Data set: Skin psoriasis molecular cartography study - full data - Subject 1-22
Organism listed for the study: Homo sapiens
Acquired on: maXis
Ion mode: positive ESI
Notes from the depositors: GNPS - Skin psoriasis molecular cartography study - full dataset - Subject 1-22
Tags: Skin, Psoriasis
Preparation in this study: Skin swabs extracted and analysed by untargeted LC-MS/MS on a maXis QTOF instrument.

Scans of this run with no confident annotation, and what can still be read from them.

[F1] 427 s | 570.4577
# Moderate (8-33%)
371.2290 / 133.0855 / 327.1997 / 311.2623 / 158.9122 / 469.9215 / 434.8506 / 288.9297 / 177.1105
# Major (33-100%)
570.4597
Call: Best ion formula, uncertain: C29H64NO9+. This scan alone may not settle the call.

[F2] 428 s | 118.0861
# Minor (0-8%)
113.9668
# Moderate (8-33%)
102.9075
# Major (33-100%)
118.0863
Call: Best ion formula, uncertain: C5H12NO2+. This scan alone may not settle the call.

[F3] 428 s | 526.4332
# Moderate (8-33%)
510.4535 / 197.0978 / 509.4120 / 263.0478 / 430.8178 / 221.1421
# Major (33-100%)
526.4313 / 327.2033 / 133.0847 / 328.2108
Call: Best ion formula, uncertain: C27H60NO8+. This spectrum alone may not be enough to confirm it.

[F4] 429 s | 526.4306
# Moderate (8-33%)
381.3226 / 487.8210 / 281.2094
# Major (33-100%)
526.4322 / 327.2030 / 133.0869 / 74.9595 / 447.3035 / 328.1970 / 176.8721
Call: Best ion formula, uncertain: C27H60NO8+. This spectrum alone may not be enough to confirm it.

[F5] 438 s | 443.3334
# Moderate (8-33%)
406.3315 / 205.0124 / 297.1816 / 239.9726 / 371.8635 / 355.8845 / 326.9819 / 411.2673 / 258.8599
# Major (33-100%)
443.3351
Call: Best ion formula, uncertain: C23H48NaO6+. Another ion of the same compound would help confirm this.

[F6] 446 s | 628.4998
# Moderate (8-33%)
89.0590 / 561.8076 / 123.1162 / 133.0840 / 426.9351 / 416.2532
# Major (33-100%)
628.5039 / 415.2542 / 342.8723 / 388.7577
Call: Best ion formula, uncertain: C32H70NO10+. This scan alone may not settle the call. Some main peaks are unassigned, so the spectrum may be mixed.

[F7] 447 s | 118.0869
# Moderate (8-33%)
88.0768 [C4H10NO+ loss of CH2O] / 77.0828
# Major (33-100%)
118.0854 [C5H12NO2+ precursor]
Call: Best ion formula, uncertain: C5H12NO2+. This scan alone may not settle the call. (p = 0.84)

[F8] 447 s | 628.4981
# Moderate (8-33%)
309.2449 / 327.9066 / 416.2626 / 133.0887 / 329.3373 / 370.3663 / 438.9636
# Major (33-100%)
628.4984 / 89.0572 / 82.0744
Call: Best ion formula, uncertain: C32H70NO10+. This scan alone may not settle the call. Some main peaks are unassigned, so the spectrum may be mixed.

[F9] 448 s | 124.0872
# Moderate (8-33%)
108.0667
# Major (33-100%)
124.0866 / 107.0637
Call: Best ion formula, uncertain: C6H10N3+. This scan alone may not settle the call.

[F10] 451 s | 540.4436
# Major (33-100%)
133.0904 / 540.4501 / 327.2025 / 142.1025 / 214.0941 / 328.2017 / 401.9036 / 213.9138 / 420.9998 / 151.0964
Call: Best ion formula, uncertain: C28H62NO8+. This scan alone may not settle the call. Some main peaks are unassigned, so the spectrum may be mixed.

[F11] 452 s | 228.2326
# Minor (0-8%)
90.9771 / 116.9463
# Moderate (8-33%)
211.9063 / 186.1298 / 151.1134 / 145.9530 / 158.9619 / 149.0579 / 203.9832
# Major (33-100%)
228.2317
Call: Best ion formula, uncertain: C14H30NO+. This scan alone may not settle the call.

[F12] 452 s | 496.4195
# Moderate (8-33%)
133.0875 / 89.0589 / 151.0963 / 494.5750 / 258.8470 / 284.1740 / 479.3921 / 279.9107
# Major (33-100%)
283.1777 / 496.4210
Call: Best ion formula, uncertain: C26H58NO7+. This scan alone may not settle the call.

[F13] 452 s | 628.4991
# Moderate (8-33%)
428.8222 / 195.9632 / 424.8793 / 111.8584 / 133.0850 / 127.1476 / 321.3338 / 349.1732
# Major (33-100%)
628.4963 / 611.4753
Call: Best ion formula, uncertain: C32H70NO10+. This scan alone may not settle the call. Some main peaks are unassigned, so the spectrum may be mixed.

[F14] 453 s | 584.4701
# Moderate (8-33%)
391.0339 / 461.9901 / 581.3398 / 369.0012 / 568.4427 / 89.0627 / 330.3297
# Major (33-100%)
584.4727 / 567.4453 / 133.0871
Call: Best ion formula, uncertain: C30H66NO9+. Some main peaks are unassigned, so the spectrum may be mixed.

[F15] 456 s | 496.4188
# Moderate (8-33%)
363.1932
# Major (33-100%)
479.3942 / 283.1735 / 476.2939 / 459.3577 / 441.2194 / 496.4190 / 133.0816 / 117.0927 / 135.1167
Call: Best ion formula, uncertain: C26H58NO7+. Some main peaks are unassigned, so the spectrum may be mixed.

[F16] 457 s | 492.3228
# Moderate (8-33%)
476.2998 / 419.2390 / 308.1148 / 420.2388 [C24H37O4P+•] / 252.0510 / 364.1691 [C19H27NO4P+]
# Major (33-100%)
363.1699 [C20H28O4P+] / 251.0459 [C12H12O4P+] / 475.2970 [C28H44O4P+ loss of NH3] / 307.1086 [C16H20O4P+]
Call: Best ion formula, uncertain: C28H47NO4P+. Another ion of the same compound would help confirm this. (p = 0.73)

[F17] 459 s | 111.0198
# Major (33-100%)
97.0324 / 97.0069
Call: Best ion formula, uncertain: C2H8O3P+. This scan alone may not settle the call. Some main peaks are unassigned, so the spectrum may be mixed.

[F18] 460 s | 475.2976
# Moderate (8-33%)
475.2965 [C28H44O4P+ precursor] / 364.1731 / 420.2406 / 252.0522 / 420.0501 / 233.0512
# Major (33-100%)
251.0469 / 363.1725 [C20H28O4P+] / 419.2352 [C24H36O4P+ loss of C4H8] / 307.1115 [C16H20O4P+]
Call: Ion C28H44O4P+, likely [M+H]+ of C28H43O4P; structure open. (p = 0.85).
Possible structures for C28H43O4P [M+H]+ (probability): 0.30 bis(2,4-ditert-butylphenyl) hydrogen phosphate, CC(C)(C)c1ccc(OP(=O)(O)Oc2ccc(C(C)(C)C)cc2C(C)(C)C)c(C(C)(C)C)c1; 0.07 bis(2,6-ditert-butylphenyl) hydrogen phosphate, CC(C)(C)c1cccc(C(C)(C)C)c1OP(=O)(O)Oc1c(C(C)(C)C)cccc1C(C)(C)C; 0.04 CC(C)(C)CC(C)(C)c1ccc(OP(=O)(O)Oc2ccc(C(C)(C)CC(C)(C)C)cc2)cc1; 0.03 bis(3,5-ditert-butylphenyl) hydrogen phosphate, CC(C)(C)c1cc(OP(=O)(O)Oc2cc(C(C)(C)C)cc(C(C)(C)C)c2)cc(C(C)(C)C)c1; 0.56 not listed

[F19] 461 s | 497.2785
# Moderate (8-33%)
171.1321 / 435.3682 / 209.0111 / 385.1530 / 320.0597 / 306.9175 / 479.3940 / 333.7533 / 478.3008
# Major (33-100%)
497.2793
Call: Best ion formula, uncertain: C28H43NaO4P+. Another ion of the same compound would help confirm this.

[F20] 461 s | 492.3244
# Moderate (8-33%)
477.3033 [C27H44NO4P+•]
# Major (33-100%)
419.2355 [C24H36O4P+ loss of C4H11N] / 251.0451 [C12H12O4P+] / 475.2952 [C28H44O4P+ loss of NH3] / 307.1089 [C16H20O4P+] / 363.1731 [C20H28O4P+] / 425.2889 / 476.2978 / 420.2397 / 364.1739
Call: Best ion formula, uncertain: C28H47NO4P+. Another ion of the same compound would help confirm this. (p = 0.87)

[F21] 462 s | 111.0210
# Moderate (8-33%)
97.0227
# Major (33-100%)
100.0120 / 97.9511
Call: Best ion formula, uncertain: C2H8O3P+. This scan alone may not settle the call. Some main peaks are unassigned, so the spectrum may be mixed.

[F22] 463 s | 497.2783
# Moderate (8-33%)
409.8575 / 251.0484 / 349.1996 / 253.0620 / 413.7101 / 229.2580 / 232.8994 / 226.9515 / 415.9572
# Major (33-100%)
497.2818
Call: Best ion formula, uncertain: C28H43NaO4P+. Another ion of the same compound would help confirm this. Some main peaks are unassigned, so the spectrum may be mixed.

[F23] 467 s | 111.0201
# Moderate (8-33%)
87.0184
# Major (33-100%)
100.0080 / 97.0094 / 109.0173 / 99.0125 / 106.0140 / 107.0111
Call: Best ion formula, uncertain: C2H8O3P+. This scan alone may not settle the call. Some main peaks are unassigned, so the spectrum may be mixed.

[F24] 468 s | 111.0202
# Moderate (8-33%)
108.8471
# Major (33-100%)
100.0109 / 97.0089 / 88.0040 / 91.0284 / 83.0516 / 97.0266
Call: Best ion formula, uncertain: C2H8O3P+. Some main peaks are unassigned, so the spectrum may be mixed.

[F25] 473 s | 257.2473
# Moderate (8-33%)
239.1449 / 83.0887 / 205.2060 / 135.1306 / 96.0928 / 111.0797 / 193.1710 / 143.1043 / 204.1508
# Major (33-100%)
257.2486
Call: Ion formula C16H33O2+; adduct and structure open. This scan alone may not settle the call.

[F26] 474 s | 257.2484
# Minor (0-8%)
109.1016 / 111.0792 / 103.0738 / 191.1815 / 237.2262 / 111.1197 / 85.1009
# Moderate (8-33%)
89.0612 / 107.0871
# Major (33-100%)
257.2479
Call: Best ion formula, uncertain: C16H33O2+.

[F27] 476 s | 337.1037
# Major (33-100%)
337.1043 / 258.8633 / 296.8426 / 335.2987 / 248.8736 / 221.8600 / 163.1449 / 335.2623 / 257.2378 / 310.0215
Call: Best ion formula, uncertain: C18H18NaO5+. Another ion of the same compound would help confirm this. Some main peaks are unassigned, so the spectrum may be mixed.

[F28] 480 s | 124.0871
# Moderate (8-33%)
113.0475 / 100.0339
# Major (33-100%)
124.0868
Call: Ion formula C6H10N3+; adduct and structure open. This scan alone may not settle the call.

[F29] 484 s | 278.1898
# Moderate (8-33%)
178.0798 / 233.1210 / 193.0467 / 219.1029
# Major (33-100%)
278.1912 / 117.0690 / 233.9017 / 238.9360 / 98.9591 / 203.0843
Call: Best ion formula, uncertain: C20H24N+.

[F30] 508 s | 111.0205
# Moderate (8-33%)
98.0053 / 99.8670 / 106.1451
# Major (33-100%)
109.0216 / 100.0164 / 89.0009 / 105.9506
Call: Best ion formula, uncertain: C2H8O3P+. This scan alone may not settle the call. Some main peaks are unassigned, so the spectrum may be mixed.

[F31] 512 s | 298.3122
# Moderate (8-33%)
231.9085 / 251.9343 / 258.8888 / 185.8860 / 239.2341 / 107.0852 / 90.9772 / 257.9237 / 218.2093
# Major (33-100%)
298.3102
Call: Best ion formula, uncertain: C19H40NO+. This scan alone may not settle the call.

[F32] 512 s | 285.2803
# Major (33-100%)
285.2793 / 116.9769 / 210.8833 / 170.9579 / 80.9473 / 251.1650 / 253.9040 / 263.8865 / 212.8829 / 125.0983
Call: Best ion formula, uncertain: C18H37O2+. This scan alone may not settle the call. Some main peaks are unassigned, so the spectrum may be mixed.

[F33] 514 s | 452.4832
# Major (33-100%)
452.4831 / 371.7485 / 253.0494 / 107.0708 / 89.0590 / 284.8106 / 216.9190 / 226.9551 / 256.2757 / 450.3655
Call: Formula: undetermined. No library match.

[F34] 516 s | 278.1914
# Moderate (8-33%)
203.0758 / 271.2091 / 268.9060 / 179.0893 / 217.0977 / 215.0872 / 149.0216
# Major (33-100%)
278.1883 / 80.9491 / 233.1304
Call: Best ion formula, uncertain: C20H24N+. This scan alone may not settle the call. Some main peaks are unassigned, so the spectrum may be mixed.
